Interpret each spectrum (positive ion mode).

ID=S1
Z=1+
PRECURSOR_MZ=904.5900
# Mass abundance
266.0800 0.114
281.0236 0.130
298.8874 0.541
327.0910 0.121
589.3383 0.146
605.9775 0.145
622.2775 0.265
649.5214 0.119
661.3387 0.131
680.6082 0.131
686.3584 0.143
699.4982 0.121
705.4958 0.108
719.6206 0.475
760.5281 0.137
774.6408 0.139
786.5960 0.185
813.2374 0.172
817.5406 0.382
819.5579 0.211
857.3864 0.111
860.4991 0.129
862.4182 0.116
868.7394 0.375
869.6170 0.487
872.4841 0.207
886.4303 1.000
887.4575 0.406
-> Best ion formula, uncertain: C47H87NO13P+. This scan alone may not settle the call. It comes off at 681 s.

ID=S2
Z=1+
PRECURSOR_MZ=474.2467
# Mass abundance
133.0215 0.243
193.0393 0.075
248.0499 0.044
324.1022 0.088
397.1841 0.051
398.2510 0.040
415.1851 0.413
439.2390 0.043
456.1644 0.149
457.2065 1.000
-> Best ion formula, uncertain: C26H36NO7+. This scan alone may not settle the call. It comes off at 687 s.

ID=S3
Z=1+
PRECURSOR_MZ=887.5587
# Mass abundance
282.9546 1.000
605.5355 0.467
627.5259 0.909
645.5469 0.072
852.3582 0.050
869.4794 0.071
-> Best ion formula, uncertain: C47H84O13P+. Confidence 0.51. It comes off at 690 s.
Annotated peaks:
  m/z 605.5355 C35H73O7+

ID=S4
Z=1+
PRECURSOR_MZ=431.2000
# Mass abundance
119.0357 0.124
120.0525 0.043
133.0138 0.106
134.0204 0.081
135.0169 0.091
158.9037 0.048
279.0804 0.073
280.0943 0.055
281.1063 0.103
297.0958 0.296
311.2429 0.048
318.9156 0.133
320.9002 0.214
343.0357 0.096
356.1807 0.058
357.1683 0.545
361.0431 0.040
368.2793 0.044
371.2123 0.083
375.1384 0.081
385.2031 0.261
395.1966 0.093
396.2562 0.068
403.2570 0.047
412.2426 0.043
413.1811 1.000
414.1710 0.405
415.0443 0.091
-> Best ion formula, uncertain: C22H32NaO7+. This scan alone may not settle the call. Much of the strong signal is not assigned to this ion. It comes off at 692 s.

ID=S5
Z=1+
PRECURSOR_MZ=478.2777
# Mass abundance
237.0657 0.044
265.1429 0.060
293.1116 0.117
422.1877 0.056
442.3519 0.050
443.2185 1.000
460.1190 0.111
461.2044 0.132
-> Ion formula C26H40NO7+; adduct and structure open. This scan alone may not settle the call. Much of the strong signal is not assigned to this ion. It comes off at 697 s.

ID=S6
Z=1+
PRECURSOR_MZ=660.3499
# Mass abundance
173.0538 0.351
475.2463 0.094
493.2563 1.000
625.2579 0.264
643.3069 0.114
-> [M+NH4]+ of C39H46O8, probably CC(C)(c1ccc(OCC(O)CO)cc1)c1ccc(OCC(O)COc2ccc(C(C)(C)c3ccc(OCC4CO4)cc3)cc2)cc1. Class: Benzene and substituted derivatives. This scan alone may not settle the call. Confidence 0.72. It comes off at 699 s.
Possible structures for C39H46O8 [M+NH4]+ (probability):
  72% CC(C)(c1ccc(OCC(O)CO)cc1)c1ccc(OCC(O)COc2ccc(C(C)(C)c3ccc(OCC4CO4)cc3)cc2)cc1
  28% none of these
Annotated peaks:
  m/z 493.2563 C30H37O6+
  m/z 475.2463 C30H35O5+

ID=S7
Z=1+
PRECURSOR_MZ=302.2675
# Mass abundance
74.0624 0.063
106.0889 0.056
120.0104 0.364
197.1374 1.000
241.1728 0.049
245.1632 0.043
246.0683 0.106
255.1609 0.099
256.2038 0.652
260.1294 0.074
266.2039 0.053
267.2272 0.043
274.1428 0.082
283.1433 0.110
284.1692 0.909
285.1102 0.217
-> Best ion formula, uncertain: C17H36NO3+. Much of the strong signal is not assigned to this ion. It comes off at 701 s.

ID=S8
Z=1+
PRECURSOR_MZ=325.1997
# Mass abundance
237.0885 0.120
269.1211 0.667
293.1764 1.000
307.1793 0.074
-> Best ion formula, uncertain: C18H29O5+. This scan alone may not settle the call. It comes off at 705 s.

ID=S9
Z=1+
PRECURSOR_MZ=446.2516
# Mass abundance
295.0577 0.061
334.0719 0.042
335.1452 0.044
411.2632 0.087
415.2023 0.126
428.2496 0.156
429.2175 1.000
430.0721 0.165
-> Best ion formula, uncertain: C25H36NO6+. This scan alone may not settle the call. It comes off at 706 s.

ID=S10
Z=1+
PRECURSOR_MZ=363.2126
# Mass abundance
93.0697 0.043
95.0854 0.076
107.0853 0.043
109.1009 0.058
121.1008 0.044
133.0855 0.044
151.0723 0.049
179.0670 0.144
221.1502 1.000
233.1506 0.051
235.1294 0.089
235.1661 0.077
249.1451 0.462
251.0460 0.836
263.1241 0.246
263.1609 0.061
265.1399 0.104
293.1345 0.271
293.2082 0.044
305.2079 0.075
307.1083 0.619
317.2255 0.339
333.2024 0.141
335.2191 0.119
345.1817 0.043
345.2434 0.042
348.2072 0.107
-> Neutral losses: CO to 335.2191, CH2O to 333.2024. Small ions: 109.1009 C8H13+, 95.0854 C7H11+. It comes off at 710 s.

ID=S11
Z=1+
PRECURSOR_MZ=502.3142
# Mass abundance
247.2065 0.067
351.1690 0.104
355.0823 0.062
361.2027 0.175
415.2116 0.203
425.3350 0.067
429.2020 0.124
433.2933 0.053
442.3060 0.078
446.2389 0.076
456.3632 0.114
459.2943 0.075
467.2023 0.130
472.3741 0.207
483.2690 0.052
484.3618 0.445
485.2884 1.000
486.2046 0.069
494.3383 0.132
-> Best ion formula, uncertain: C29H44NO6+. This scan alone may not settle the call. It comes off at 720 s.

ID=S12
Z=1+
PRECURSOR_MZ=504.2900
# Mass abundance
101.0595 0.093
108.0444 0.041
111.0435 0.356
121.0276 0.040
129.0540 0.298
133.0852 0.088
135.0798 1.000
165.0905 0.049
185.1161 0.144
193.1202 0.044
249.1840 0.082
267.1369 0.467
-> Candidate ion formulas, none certain: C26H43NNaO7+ (81% of fragment height). Small ions: 135.0798 C9H11O+, 133.0852 C6H13O3+, 129.0540 C6H9O3+, 111.0435 C6H7O2+, 101.0595 C5H9O2+. It comes off at 721 s.

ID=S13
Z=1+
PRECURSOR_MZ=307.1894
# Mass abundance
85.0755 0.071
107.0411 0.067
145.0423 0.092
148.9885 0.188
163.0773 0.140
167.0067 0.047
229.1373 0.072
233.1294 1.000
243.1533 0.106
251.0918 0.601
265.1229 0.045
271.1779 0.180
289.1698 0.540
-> Ion formula C18H27O4+; adduct and structure open. This scan alone may not settle the call. Much of the strong signal is not assigned to this ion. It comes off at 722 s.

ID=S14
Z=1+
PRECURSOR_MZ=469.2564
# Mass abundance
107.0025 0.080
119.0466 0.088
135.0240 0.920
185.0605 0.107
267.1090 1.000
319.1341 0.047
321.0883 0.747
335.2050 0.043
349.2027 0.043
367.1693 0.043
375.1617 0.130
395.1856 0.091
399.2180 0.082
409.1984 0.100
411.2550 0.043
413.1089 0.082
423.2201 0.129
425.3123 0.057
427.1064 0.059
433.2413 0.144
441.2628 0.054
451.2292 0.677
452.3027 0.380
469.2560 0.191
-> Best ion formula, uncertain: C28H37O6+. This scan alone may not settle the call. Much of the strong signal is not assigned to this ion. It comes off at 728 s.

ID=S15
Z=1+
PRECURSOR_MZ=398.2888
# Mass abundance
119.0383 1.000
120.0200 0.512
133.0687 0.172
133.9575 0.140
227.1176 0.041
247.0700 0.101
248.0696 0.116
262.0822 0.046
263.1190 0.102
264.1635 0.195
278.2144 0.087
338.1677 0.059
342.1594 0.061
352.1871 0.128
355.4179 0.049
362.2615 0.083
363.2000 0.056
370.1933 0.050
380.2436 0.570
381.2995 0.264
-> Best ion formula, uncertain: C22H40NO5+. This scan alone may not settle the call. Much of the strong signal is not assigned to this ion. It comes off at 730 s.

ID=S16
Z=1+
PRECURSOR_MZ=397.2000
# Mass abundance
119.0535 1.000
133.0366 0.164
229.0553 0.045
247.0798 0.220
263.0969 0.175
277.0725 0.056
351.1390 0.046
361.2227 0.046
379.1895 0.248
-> Best ion formula, uncertain: C22H26FN4O2+. This scan alone may not settle the call. Much of the strong signal is not assigned to this ion. It comes off at 732 s.

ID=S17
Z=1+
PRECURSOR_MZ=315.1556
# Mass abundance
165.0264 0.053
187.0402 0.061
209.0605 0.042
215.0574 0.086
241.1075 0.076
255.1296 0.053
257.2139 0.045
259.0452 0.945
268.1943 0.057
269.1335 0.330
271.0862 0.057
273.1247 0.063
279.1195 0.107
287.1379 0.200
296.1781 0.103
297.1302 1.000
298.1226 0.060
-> Best ion formula, uncertain: C17H24NaO4+. This ion alone may not settle the call. Much of the strong signal is not assigned to this ion. It comes off at 743 s.

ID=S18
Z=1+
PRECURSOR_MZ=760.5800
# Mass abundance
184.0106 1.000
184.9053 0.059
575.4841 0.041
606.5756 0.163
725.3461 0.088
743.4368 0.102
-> Best ion formula, uncertain: C42H83NO8P+. This scan alone may not settle the call. It comes off at 746 s.

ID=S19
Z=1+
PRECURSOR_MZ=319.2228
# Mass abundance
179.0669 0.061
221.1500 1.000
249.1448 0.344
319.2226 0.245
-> Likely formula C18H32O3 ([M+Na]+, ion C18H32NaO3+). This scan alone may not settle the call. Confidence 0.77. It comes off at 747 s.
Annotated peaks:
  m/z 319.2226 precursor
  m/z 249.1448 C13H22NaO3+ (C5H10 lost)
  m/z 221.1500 C12H22NaO2+ (C6H10O lost)
  m/z 179.0669 C8H12NaO3+

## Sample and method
Source: Homo sapiens
MS platform: LTQ Orbitrap Velos
Preparation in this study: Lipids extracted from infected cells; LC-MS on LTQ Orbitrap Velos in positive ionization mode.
Run details: method: lipidomics, positive ionization, LTQ Orbitrap Velos; strain: 2B4; material: cells; time: 60 h post-infection; dose: MOI 5; treatment: mock infection
Title: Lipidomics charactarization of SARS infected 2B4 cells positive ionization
